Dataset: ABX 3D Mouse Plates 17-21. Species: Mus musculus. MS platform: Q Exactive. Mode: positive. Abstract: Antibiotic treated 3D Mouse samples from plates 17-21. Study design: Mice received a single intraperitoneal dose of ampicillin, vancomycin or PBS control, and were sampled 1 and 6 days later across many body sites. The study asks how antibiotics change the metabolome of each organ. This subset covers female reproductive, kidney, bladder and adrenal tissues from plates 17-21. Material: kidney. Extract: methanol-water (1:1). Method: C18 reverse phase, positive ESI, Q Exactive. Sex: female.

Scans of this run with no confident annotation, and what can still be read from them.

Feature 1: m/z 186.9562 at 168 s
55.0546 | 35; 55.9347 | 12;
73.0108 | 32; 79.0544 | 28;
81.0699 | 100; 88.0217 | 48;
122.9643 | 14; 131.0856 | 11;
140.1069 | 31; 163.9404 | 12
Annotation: No confident match or formula.

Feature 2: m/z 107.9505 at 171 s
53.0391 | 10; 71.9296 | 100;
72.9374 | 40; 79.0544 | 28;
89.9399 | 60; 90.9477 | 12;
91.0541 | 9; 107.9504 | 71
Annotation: Reads as inorganic or metal-containing ion. Estimated probability 0.80.

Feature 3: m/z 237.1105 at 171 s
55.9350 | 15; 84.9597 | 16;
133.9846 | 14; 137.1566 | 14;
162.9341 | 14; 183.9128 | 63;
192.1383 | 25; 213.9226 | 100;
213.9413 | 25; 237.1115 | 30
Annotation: Reads as inorganic or metal-containing ion. Estimated probability 0.80.

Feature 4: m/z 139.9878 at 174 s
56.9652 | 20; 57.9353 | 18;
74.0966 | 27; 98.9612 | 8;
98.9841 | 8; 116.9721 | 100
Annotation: Reads as inorganic or metal-containing ion. Estimated probability 0.80.

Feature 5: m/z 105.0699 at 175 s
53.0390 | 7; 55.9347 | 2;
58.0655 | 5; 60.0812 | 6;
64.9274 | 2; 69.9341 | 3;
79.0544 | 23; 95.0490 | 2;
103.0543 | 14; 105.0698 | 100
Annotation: Ion formula C8H9+; adduct and structure open.

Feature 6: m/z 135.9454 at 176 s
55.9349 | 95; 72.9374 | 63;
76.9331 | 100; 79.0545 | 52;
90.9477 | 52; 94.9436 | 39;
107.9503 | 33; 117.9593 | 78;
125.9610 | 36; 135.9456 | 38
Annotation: Reads as inorganic or metal-containing ion. Estimated probability 0.80.

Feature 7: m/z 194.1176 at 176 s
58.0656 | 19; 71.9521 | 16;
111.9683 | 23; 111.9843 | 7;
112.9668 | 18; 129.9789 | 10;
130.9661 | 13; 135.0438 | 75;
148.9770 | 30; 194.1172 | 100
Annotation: Tentatively (4-carboxyphenyl)methyl-trimethylazanium, C[N+](C)(C)Cc1ccc(C(=O)O)cc1 (C11H16NO2, [M]+).

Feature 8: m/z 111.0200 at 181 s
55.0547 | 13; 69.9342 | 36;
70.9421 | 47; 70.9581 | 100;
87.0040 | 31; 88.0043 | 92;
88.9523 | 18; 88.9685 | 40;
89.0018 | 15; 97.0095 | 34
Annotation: Reads as inorganic or metal-containing ion. This scan alone may not settle the call. Estimated probability 0.78.

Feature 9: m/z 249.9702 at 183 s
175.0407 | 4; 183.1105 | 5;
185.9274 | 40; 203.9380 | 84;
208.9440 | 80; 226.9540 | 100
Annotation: Reads as inorganic or metal-containing ion. Estimated probability 0.80.

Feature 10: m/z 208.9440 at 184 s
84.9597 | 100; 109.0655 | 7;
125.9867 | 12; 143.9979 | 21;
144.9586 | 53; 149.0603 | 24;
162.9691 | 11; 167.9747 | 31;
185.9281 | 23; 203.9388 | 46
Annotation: Reads as inorganic or metal-containing ion. Estimated probability 0.80.

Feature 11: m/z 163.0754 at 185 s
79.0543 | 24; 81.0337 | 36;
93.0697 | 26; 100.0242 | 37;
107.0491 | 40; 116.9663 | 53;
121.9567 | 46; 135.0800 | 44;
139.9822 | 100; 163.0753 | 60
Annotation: Ion formula C10H11O2+; adduct and structure open. This scan alone may not settle the call.

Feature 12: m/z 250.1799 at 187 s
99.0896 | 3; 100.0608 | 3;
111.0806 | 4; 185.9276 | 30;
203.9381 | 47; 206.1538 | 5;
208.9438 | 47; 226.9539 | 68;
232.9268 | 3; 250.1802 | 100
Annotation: Reads as inorganic or metal-containing ion. Estimated probability 0.80.

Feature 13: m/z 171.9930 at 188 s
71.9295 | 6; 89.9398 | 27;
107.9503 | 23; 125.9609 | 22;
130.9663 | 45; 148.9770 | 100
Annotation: Reads as inorganic or metal-containing ion. Estimated probability 0.80.

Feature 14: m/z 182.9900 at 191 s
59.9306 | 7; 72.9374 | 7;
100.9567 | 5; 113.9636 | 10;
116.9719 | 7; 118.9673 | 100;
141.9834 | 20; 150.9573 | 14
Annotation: Reads as inorganic or metal-containing ion. Estimated probability 0.80.

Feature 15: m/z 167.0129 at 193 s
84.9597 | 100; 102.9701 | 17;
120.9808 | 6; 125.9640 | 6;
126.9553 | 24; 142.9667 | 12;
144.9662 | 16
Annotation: Reads as inorganic or metal-containing ion. Estimated probability 0.80.

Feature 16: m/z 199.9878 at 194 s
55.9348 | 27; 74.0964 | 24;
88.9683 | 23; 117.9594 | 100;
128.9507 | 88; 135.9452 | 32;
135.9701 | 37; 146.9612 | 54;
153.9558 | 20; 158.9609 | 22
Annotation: Reads as inorganic or metal-containing ion. Estimated probability 0.80.

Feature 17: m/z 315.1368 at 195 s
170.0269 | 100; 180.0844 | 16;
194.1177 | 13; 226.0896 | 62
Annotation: Candidate ion formulas, none certain: C14H23N2O4S+ (73% of fragment height). If right, neutral C14H22N2O4S, [M+H]+. Under C14H23N2O4S+: main product ions: 226.0896 C11H16NO2S+, 194.1177 C11H16NO2+, 180.0844 C10H14NS+, 170.0269 C7H8NO2S+.

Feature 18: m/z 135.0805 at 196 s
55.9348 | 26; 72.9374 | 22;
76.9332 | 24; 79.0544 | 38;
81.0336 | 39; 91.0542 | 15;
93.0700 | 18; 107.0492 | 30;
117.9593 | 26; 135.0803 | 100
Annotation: Ion formula C9H11O+; adduct and structure open. This scan alone may not settle the call. Estimated probability 0.95.
Peak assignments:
- 135.0803: C9H11O+ (precursor)
- 107.0492: C7H7O+
- 93.0700: C7H9+
- 91.0542: C7H7+
- 81.0336: C5H5O+
- 79.0544: C6H7+

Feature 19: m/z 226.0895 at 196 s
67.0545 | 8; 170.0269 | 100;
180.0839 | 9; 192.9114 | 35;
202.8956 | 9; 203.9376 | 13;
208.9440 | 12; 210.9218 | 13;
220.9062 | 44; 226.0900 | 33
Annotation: Tentative composition C11H16NO2S+. This ion alone may not settle the call.

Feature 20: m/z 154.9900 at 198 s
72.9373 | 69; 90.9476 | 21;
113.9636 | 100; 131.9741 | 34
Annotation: Reads as inorganic or metal-containing ion. Estimated probability 0.80.

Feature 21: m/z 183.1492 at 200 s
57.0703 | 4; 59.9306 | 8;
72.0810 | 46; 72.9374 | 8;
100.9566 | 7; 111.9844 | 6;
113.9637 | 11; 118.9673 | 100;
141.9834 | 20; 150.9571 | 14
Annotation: Tentative composition C10H19N2O+. Much of the strong signal is not assigned to this ion.

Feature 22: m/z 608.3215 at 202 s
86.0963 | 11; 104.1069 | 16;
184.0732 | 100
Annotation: Fragments with one fitting formula: 104.1069 C5H14NO+, 86.0963 C5H12N+. Possible markers: 104.1069 (choline). Candidate ion formulas, none certain: C35H46NO8+ (82% of fragment height).

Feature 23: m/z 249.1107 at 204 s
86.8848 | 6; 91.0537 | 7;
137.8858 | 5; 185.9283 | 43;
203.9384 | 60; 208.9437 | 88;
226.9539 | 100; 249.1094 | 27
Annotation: Reads as inorganic or metal-containing ion. Estimated probability 0.80.

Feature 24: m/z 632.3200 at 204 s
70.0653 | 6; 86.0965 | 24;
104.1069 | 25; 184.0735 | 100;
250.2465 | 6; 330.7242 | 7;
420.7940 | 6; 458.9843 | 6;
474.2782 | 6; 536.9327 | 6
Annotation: Fragments with one fitting formula: 104.1069 C5H14NO+, 86.0965 C5H12N+, 70.0653 C4H8N+. Possible markers: 104.1069 (choline). Candidate ion formulas, none certain: C37H46NO8+ (56% of fragment height).

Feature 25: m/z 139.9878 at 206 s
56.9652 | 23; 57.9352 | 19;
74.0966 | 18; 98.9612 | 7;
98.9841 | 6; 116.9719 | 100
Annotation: Reads as inorganic or metal-containing ion. Estimated probability 0.80.

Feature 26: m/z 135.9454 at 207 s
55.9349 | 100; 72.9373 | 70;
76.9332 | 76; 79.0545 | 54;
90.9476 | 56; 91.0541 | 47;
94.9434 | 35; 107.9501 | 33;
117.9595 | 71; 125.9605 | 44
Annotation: Reads as inorganic or metal-containing ion. Estimated probability 0.80.

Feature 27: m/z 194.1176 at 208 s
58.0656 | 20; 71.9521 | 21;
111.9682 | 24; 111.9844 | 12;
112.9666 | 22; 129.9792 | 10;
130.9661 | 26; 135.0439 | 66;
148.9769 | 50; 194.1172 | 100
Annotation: Tentatively (4-carboxyphenyl)methyl-trimethylazanium, C[N+](C)(C)Cc1ccc(C(=O)O)cc1 (C11H16NO2, [M]+).

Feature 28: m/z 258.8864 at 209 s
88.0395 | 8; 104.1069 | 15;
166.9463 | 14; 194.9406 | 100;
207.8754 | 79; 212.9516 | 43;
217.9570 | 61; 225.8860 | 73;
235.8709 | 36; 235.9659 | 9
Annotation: Reads as inorganic or metal-containing ion. Estimated probability 0.80.

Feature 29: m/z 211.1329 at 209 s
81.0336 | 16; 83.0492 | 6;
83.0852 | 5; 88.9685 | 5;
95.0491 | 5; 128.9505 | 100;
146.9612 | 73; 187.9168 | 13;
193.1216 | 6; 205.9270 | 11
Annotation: Tentative composition C12H19O3+. Much of the strong signal is not assigned to this ion.

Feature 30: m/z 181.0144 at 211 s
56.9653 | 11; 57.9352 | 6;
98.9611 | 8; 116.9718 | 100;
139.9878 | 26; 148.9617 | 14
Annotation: Reads as inorganic or metal-containing ion. Estimated probability 0.80.
